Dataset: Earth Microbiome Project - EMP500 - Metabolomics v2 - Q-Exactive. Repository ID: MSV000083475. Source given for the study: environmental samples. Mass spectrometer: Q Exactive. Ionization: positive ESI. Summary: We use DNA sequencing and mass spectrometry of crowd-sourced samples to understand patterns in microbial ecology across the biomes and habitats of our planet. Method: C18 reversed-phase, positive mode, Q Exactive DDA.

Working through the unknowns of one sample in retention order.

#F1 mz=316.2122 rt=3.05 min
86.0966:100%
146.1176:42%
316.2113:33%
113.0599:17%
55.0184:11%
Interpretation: Likely formula C16H29NO5 ([M+H]+, ion C16H30NO5+). A better scan would help confirm this. Confidence 0.84.
Peak assignments: 55.0184 C3H3O+; 86.0966 C5H12N+; 113.0599 C6H9O2+; 146.1176 C7H16NO2+; 316.2113 precursor
Candidates for C16H29NO5 [M+H]+, with the chance of each: CC(C)CC(NC(=O)CCCCCCCCC(=O)O)C(=O)O (in silico) 8%; CCC(C)C(NC(=O)CCCCCCCCC(=O)O)C(=O)O (in silico) 4%; other 88%

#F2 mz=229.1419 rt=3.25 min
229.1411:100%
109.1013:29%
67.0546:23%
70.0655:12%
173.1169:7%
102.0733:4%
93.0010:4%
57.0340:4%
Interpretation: By mass alone: 173.1169 C9H17O3+, 109.1013 C8H13+, 70.0655 C4H8N+, 67.0546 C5H7+.

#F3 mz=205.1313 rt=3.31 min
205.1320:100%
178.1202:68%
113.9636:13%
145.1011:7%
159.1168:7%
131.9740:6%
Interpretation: Best ion formula, uncertain: C10H18N2NaO+. A better scan would help confirm this. Confidence 0.81.
Peak assignments: 178.1202 C9H17NNaO+ (loss of HCN); 205.1320 precursor

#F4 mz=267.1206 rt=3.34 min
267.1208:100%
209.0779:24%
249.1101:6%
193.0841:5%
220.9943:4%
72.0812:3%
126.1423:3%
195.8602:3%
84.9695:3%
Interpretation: Best ion formula, uncertain: C12H20NaO5+. Confidence 0.72.
Peak assignments: 193.0841 C9H14NaO3+ (loss of C3H6O2); 209.0779 C9H14NaO4+ (loss of C3H6O); 249.1101 C12H18NaO4+ (loss of H2O); 267.1208 precursor

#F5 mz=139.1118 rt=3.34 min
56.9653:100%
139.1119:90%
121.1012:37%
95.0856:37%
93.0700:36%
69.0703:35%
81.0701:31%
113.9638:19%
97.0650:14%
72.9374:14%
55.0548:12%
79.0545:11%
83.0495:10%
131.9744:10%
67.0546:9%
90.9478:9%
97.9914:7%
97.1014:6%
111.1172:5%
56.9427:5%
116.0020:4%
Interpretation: The ion is C9H15O+. Confidence 1.00.
Peak assignments: 55.0548 C4H7+ (loss of C5H8O); 67.0546 C5H7+ (loss of C4H8O); 69.0703 C5H9+ (loss of C4H6O); 79.0545 C6H7+ (loss of C3H8O); 81.0701 C6H9+ (loss of C3H6O); 83.0495 C5H7O+ (loss of C4H8); 93.0700 C7H9+ (loss of C2H6O); 95.0856 C7H11+ (loss of C2H4O); 97.0650 C6H9O+ (loss of C3H6); 97.1014 C7H13+ (loss of C2H2O); 111.1172 C8H15+ (loss of CO); 121.1012 C9H13+ (loss of H2O); 139.1119 precursor
Candidates, with the chance of each: Trans,cis-2,6-Nonadienal, CCC=CCCC=CC=O as [M+H]+ 10%; 4-Hydroxynonenal, CCCCCC(O)C=CC=O as [M+H-H2O]+ 5%; 2-prop-2-enylcyclohexan-1-one, C=CCC1CCCCC1=O as [M+H]+ 3%; other 82%

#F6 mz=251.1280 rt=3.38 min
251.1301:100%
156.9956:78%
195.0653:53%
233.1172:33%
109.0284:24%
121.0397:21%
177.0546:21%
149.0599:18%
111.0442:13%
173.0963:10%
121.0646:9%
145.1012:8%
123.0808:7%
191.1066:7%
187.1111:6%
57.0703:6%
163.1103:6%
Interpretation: Mass differences fit H2O to 233.1172, C4H8 to 195.0653. By mass alone: 145.1012 C11H13+, 123.0808 C8H11O+, 121.0646 C8H9O+, 111.0442 C6H7O2+, 109.0284 C6H5O2+, 57.0703 C4H9+.

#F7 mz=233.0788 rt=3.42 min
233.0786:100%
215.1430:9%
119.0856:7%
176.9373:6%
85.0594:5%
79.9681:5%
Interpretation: Best ion formula, uncertain: C11H14NaO4+. A better scan would help confirm this.

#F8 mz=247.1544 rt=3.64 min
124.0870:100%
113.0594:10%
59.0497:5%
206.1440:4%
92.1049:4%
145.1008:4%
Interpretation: By mass alone: 124.0870 C6H10N3+, 113.0594 C6H9O2+, 59.0497 C3H7O+.

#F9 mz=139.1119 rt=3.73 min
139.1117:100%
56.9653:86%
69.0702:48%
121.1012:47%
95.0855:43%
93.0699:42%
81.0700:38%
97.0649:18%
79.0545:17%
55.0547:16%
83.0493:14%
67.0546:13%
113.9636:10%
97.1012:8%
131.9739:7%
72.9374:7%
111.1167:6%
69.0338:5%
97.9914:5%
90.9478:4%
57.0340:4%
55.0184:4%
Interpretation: The ion is C9H15O+. Confidence 1.00.
Peak assignments: 55.0184 C3H3O+ (loss of C6H12); 55.0547 C4H7+ (loss of C5H8O); 57.0340 C3H5O+ (loss of C6H10); 67.0546 C5H7+ (loss of C4H8O); 69.0338 C4H5O+ (loss of C5H10); 69.0702 C5H9+ (loss of C4H6O); 79.0545 C6H7+ (loss of C3H8O); 81.0700 C6H9+ (loss of C3H6O); 83.0493 C5H7O+ (loss of C4H8); 93.0699 C7H9+ (loss of C2H6O); 95.0855 C7H11+ (loss of C2H4O); 97.0649 C6H9O+ (loss of C3H6); 97.1012 C7H13+ (loss of C2H2O); 111.1167 C8H15+ (loss of CO); 121.1012 C9H13+ (loss of H2O); 139.1117 precursor
Candidates, with the chance of each: Trans,cis-2,6-Nonadienal, CCC=CCCC=CC=O as [M+H]+ 10%; 4-Hydroxynonenal, CCCCCC(O)C=CC=O as [M+H-H2O]+ 5%; 2-prop-2-enylcyclohexan-1-one, C=CCC1CCCCC1=O as [M+H]+ 3%; other 82%

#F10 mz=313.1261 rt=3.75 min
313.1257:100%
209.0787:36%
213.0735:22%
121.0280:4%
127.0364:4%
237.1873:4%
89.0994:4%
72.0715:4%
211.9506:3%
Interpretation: Tentatively COC(=O)CC(C)OC(=O)CC(C)OC(=O)CC(C)O (C13H22O7, [M+Na]+). Confidence 0.59.
Peak assignments: 121.0280 C7H5O2+; 127.0364 C4H8NaO3+; 209.0787 C9H14NaO4+; 213.0735 C8H14NaO5+; 313.1257 precursor
Candidates for C13H22O7 [M+Na]+, with the chance of each: COC(=O)CC(C)OC(=O)CC(C)OC(=O)CC(C)O 59%; other 41%

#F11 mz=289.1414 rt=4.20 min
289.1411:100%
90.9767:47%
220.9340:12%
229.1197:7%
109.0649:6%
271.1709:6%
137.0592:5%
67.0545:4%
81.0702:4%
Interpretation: Best ion formula, uncertain: C15H22NaO4+. A better scan would help confirm this.

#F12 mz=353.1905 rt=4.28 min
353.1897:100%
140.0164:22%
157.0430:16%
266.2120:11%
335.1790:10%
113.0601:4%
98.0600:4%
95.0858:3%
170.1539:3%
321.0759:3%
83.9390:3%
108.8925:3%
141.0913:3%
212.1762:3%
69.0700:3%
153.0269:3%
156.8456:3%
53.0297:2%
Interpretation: Ranked ion formulas (unconfirmed): C18H29N2O3S+ (score 0.44, explains 69%). Mass differences fit H2O to 335.1790. By mass alone: 170.1539 C10H20NO+, 141.0913 C8H13O2+, 113.0601 C6H9O2+, 98.0600 C5H8NO+, 95.0858 C7H11+, 69.0700 C5H9+.

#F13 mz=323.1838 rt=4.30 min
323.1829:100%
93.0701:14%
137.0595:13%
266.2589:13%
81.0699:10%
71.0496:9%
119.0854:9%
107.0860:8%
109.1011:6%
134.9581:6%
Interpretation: Best ion formula, uncertain: C16H28NaO5+. This ion alone may not settle the call. Confidence 0.51.
Peak assignments: 71.0496 C4H7O+; 81.0699 C6H9+; 93.0701 C7H9+; 107.0860 C8H11+; 109.1011 C8H13+; 119.0854 C9H11+; 137.0595 C8H9O2+; 323.1829 precursor

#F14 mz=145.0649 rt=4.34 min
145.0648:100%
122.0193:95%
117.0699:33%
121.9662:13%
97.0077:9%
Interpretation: Best ion formula, uncertain: C10H9O+. This ion alone may not settle the call.

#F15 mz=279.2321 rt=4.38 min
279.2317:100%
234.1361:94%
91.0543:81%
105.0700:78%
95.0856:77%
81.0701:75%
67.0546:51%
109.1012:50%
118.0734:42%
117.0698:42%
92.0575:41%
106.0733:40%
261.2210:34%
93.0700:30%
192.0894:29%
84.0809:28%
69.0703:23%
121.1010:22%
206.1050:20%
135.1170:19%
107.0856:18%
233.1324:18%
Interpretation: Mass differences fit H2O to 261.2210. By mass alone: 135.1170 C10H15+, 121.1010 C9H13+, 109.1012 C8H13+, 107.0856 C8H11+, 105.0700 C8H9+, 95.0856 C7H11+, 93.0700 C7H9+, 91.0543 C7H7+, 81.0701 C6H9+, 69.0703 C5H9+, 67.0546 C5H7+.

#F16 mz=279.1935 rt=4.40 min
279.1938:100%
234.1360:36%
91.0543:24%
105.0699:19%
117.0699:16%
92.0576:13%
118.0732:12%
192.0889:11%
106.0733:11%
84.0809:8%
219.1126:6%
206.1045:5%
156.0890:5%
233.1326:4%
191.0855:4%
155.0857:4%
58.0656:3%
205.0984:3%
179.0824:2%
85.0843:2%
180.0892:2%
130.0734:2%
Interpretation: The ion is C20H24N+. The selected precursor is its M+1 isotope peak.

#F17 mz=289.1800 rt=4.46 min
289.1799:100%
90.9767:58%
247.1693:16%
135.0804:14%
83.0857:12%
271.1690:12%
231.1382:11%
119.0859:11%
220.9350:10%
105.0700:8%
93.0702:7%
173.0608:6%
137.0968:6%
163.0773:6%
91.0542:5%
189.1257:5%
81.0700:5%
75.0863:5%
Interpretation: The ion is C18H25O3+. Confidence 0.99.
Peak assignments: 81.0700 C6H9+; 83.0857 C6H11+; 91.0542 C7H7+; 93.0702 C7H9+; 105.0700 C8H9+; 119.0859 C9H11+; 135.0804 C9H11O+; 137.0968 C9H13O+; 173.0608 C11H9O2+; 231.1382 C15H19O2+ (loss of C3H6O); 247.1693 C16H23O2+ (loss of C2H2O); 271.1690 C18H23O2+ (loss of H2O); 289.1799 precursor

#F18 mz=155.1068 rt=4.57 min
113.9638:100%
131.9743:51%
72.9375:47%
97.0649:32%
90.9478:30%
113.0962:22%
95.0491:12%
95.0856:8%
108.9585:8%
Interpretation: Likely formula C9H14O2 ([M+H]+, ion C9H15O2+). Some main peaks are unassigned, so the spectrum may be mixed.

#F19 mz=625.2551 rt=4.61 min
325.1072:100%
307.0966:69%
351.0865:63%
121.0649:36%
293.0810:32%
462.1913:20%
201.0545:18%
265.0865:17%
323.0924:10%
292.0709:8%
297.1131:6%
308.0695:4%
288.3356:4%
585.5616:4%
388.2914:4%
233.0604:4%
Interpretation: Likely Grossamide or its isomer, COc1cc(C2Oc3c(OC)cc(C=CC(=O)NCCc4ccc(O)cc4)cc3C2C(=O)NCCc2ccc(O)cc2)ccc1O or a close isomer (C36H36N2O8, [M+H]+). Class: 2-arylbenzofuran flavonoids. Confidence 0.84.
Peak assignments: 121.0649 C8H9O+; 201.0545 C12H9O3+; 233.0604 C16H9O2+; 265.0865 C17H13O3+; 293.0810 C18H13O4+; 297.1131 C18H17O4+; 307.0966 C19H15O4+; 323.0924 C19H15O5+; 325.1072 C19H17O5+; 351.0865 C20H15O6+; 462.1913 C27H28NO6+
Candidates for C36H36N2O8 [M+H]+, with the chance of each: Grossamide or its isomer, COc1cc(C2Oc3c(OC)cc(C=CC(=O)NCCc4ccc(O)cc4)cc3C2C(=O)NCCc2ccc(O)cc2)ccc1O 36%; COc1cc(C=C(C(=O)NCCc2ccc(O)cc2)C(=Cc2ccc(O)c(OC)c2)C(=O)NCCc2ccc(O)cc2)ccc1O 5%; COc1cc(O)cc(C2Oc3c(OC)cc(C=CC(=O)NCCc4ccc(O)cc4)cc3C2C(=O)NCCc2ccc(O)cc2)c1 3%; other 56%

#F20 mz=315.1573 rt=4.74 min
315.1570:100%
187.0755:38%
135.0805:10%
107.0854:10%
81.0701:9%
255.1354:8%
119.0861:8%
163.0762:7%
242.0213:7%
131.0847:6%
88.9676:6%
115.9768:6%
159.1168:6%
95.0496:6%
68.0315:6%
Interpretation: Best ion formula, uncertain: C17H24NaO4+. Confidence 0.66.
Peak assignments: 81.0701 C6H9+; 95.0496 C6H7O+; 107.0854 C8H11+; 119.0861 C9H11+; 131.0847 C10H11+; 135.0805 C9H11O+; 159.1168 C12H15+; 163.0762 C10H11O2+; 187.0755 C12H11O2+; 255.1354 C15H20NaO2+ (loss of C2H4O2); 315.1570 precursor
Candidates for C17H24O4 [M+Na]+, with the chance of each: Trichodermin, CC(=O)OC1CC2OC3C=C(C)CCC3(C)C1(C)C21CO1 39%; CCCC1(C(=O)OCC)OC1c1ccc(OC(C)C)cc1 7%; CC(=O)OCC=C(C)CCC=C(C)CC1C=C(C)C(=O)O1 3%; other 51%

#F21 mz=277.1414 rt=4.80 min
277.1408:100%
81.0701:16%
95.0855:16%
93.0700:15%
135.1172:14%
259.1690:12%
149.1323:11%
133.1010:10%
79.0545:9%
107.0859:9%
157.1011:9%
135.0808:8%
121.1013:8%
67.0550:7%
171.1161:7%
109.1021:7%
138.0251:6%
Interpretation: Likely formula C14H22O4 ([M+Na]+, ion C14H22NaO4+). Confidence 0.85.
Peak assignments: 67.0550 C5H7+; 79.0545 C6H7+; 81.0701 C6H9+; 93.0700 C7H9+; 95.0855 C7H11+; 107.0859 C8H11+; 109.1021 C8H13+; 121.1013 C9H13+; 133.1010 C10H13+; 135.0808 C9H11O+; 135.1172 C10H15+; 149.1323 C11H17+; 157.1011 C12H13+; 171.1161 C13H15+; 277.1408 precursor

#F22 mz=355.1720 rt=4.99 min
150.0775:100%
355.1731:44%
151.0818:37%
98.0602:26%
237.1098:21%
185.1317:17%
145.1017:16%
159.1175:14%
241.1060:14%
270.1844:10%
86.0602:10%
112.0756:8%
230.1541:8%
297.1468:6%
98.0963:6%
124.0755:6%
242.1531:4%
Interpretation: Likely formula C16H28O7 ([M+Na]+, ion C16H28NaO7+).
